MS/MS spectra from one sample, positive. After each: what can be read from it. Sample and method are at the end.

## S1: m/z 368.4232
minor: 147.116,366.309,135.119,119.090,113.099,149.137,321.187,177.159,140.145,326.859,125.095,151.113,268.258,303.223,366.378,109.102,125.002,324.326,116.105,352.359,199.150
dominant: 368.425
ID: Ion formula probably C25H54N+. Observed at 9.2 min.

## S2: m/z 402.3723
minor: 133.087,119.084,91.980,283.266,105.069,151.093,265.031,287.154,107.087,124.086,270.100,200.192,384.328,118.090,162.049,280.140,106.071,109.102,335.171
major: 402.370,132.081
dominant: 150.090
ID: Ion formula probably C27H48NO+. A better scan would help confirm this. Confidence 0.82. Observed at 10.3 min.
Assigned peaks: 402.370 precursor | 150.090 C9H12NO+ | 132.081 C9H10N+ | 119.084 C9H11+ | 109.102 C8H13+ | 105.069 C8H9+

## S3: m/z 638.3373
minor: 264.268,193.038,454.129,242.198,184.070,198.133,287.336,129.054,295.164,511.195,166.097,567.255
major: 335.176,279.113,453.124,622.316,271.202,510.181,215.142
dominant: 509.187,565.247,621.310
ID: Ion formula probably C33H54NO7P2+. Confidence 0.58. Observed at 9.3 min.
Assigned peaks: 622.316 C33H52O7P2+• | 621.310 C33H51O7P2+ | 565.247 C29H43O7P2+ | 510.181 C24H34NO7P2+ | 509.187 C25H35O7P2+ | 453.124 C21H27O7P2+ | 264.268 C18H34N+ | 215.142 C15H19O+ | 193.038 C3H15O5P2+ | 129.054 C6H9O3+

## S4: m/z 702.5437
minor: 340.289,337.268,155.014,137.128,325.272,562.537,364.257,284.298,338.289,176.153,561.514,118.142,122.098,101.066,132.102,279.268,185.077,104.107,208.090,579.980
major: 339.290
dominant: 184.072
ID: Ion formula probably C39H77NO7P+. Observed at 9.8 min.
Assigned peaks: 364.257 C18H39NO4P+ | 325.272 C20H37O3+ | 279.268 C19H35O+ | 132.102 C6H14NO2+ | 104.107 C5H14NO+

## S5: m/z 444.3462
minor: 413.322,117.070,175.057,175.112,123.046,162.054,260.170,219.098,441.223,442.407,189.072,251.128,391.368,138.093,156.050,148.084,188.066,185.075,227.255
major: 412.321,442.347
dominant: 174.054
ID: Ion formula probably C28H46NO3+. Confidence 0.58. Observed at 10.7 min.
Structure candidates for C28H45NO3 [M+H]+, most likely first: 0.14 3-(3,4-dioctoxyphenyl)-2-(ethoxymethyl)prop-2-enenitrile, CCCCCCCCOc1ccc(C=C(C#N)COCC)cc1OCCCCCCCC | 0.86 none of these
Assigned peaks: 412.321 C27H42NO2+ | 175.112 C12H15O+ | 174.054 C10H8NO2+ | 162.054 C9H8NO2+ | 117.070 C9H9+

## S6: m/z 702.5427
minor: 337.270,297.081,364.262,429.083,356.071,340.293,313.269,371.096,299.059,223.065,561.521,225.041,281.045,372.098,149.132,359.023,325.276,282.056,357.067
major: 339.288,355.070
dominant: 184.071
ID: Ion formula probably C39H77NO7P+. A better scan would help confirm this. Observed at 9.7 min.

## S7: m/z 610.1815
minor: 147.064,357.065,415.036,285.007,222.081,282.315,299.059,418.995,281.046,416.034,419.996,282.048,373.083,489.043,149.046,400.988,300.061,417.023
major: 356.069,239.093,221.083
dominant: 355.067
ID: Reads as siloxane background ion. A better scan would help confirm this. Confidence 0.93. Observed at 11.3 min.

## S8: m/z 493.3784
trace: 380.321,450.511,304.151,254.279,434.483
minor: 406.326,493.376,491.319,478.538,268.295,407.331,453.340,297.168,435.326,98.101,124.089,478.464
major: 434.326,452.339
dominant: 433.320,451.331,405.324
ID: Losses from the precursor: C3H6 to 451.331. Candidate ion formulas, none certain: C32H49N2O2+ (score 0.08, explains 56%). Observed at 9.8 min.

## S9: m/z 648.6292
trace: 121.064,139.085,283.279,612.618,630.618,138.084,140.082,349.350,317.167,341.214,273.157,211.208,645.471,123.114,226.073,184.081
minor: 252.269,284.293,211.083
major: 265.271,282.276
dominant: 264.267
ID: Ion formula probably C42H82NO3+. Likely class: Sphingolipids. Confidence 0.72. Observed at 10.6 min.
Assigned peaks: 284.293 C18H38NO+ | 282.276 C18H36NO+ | 264.267 C18H34N+ | 252.269 C17H34N+ | 121.064 C8H9O+

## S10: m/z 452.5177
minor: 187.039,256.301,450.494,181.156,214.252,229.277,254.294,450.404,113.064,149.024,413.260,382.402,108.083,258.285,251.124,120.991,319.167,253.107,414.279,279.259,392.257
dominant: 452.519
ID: Ion formula probably C31H66N+. Much of the strong signal is not assigned to this ion. Observed at 10.5 min.

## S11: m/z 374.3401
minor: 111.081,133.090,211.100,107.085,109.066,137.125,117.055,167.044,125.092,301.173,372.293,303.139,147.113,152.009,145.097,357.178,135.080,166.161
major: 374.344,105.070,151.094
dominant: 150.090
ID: Ion formula probably C25H44NO+. Confidence 0.83. Observed at 9.7 min.
Assigned peaks: 374.344 precursor | 150.090 C9H12NO+ | 135.080 C9H11O+ | 111.081 C7H11O+ | 107.085 C8H11+ | 105.070 C8H9+

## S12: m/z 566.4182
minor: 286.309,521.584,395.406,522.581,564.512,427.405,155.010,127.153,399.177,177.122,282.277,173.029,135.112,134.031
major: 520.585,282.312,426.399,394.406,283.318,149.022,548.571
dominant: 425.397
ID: Ion formula probably C29H61NO7P+. A better scan would help confirm this. Much of the strong signal is not assigned to this ion. Observed at 9.7 min.

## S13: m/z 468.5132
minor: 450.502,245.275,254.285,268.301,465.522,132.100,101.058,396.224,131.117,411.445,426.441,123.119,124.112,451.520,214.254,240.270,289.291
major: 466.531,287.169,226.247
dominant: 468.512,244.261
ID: Losses from the precursor: H2O to 450.502. Small ions: 124.112 C8H14N+. Observed at 10.6 min.

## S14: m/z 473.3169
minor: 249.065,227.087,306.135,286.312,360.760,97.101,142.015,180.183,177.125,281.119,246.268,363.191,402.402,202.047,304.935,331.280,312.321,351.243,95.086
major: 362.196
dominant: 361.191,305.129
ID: Ion formula probably C29H46O3P+. A better scan would help confirm this. Observed at 9.3 min.

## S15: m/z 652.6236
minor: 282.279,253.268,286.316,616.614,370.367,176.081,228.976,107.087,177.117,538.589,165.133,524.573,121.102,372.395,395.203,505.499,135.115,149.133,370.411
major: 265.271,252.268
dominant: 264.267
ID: Likely the lipid Cer 41:1;O3 (C41H81NO4, [M+H]+). A better scan would help confirm this. Confidence 0.70. Observed at 10.9 min.
Assigned peaks: 538.589 C36H76NO+ | 524.573 C35H74NO+ | 505.499 C34H65O2+ | 370.367 C23H48NO2+ | 282.279 C18H36NO+ | 264.267 C18H34N+ | 252.268 C17H34N+

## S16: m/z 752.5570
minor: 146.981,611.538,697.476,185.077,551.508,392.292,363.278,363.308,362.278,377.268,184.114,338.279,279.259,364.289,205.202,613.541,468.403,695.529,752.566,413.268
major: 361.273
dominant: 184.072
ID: Ion formula probably C43H79NO7P+. Likely class: Glycerophospholipids. Confidence 0.85. Observed at 9.5 min.
Assigned peaks: 611.538 C41H71O3+ | 551.508 C38H65NO+• | 468.403 C28H54NO4+ | 413.268 C26H37O4+ | 377.268 C23H37O4+ | 361.273 C23H37O3+ | 338.279 C17H41NO3P+

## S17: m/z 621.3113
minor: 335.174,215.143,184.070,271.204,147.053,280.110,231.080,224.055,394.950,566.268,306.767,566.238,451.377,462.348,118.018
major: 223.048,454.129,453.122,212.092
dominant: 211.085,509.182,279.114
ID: C33H51O7P2+; most likely C33H50O7P2 as [M+H]+. No structure assigned. A better scan would help confirm this. Confidence 0.87. Observed at 9.4 min.
Structure candidates for C33H50O7P2 [M+H]+, most likely first: 0.36 CC(C)(C)c1ccc(OP2OCC3(CO2)COP(=O)(Oc2ccc(C(C)(C)C)cc2C(C)(C)C)OC3)c(C(C)(C)C)c1 | 0.64 none of these
Assigned peaks: 566.268 C33H44O4P2+• | 509.182 C25H35O7P2+ | 462.348 C32H46O2+• | 454.129 C21H28O7P2+• | 453.122 C21H27O7P2+ | 280.110 C18H16O3+• | 279.114 C15H20O3P+ | 271.204 C19H27O+ | 231.080 C17H11O+ | 223.048 C4H17O6P2+ | 215.143 C15H19O+

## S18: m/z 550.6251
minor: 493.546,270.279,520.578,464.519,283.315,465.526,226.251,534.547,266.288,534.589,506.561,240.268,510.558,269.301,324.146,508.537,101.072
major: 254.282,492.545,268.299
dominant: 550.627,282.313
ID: Ion formula probably C38H80N+. Likely class: Organonitrogen compounds. Confidence 0.87. Observed at 11.3 min.
Assigned peaks: 550.627 precursor | 520.578 C36H74N+ | 506.561 C35H72N+ | 492.545 C34H70N+ | 464.519 C32H66N+ | 282.313 C19H40N+ | 268.299 C18H38N+ | 254.282 C17H36N+ | 240.268 C16H34N+ | 226.251 C15H32N+

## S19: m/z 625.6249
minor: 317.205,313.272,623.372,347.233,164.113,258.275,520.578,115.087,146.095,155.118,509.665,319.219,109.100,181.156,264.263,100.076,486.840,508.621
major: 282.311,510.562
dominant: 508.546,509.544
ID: Small ions: 155.118 C8H15N2O+, 115.087 C5H11N2O+. Observed at 10.6 min.

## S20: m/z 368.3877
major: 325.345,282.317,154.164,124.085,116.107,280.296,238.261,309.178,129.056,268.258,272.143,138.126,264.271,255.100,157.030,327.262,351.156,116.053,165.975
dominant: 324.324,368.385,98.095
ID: Small ions: 116.107 C6H14NO+, 98.095 C6H12N+. Candidate ion formulas, none certain: C24H50NO+ (score 0.38, explains 34%). Observed at 10.1 min.

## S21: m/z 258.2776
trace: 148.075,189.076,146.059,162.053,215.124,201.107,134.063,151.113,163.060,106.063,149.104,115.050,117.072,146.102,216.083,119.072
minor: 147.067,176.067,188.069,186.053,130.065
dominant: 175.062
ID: Ion formula probably C16H36NO+. Much of the strong signal is not assigned to this ion. Observed at 10.2 min.

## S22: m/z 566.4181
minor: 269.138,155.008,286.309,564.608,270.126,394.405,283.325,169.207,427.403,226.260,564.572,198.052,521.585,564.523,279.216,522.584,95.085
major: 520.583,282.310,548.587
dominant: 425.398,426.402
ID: Ion formula probably C29H61NO7P+. A better scan would help confirm this. Observed at 9.8 min.

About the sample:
Organism or sample type: Homo sapiens
Acquired on: maXis
Run details: treatment: culture in medium at set pH; dose: pH 5; clinical group: cystic fibrosis; material: cystic fibrosis sputum
Study: WinCF pH Experiment Dec 2015
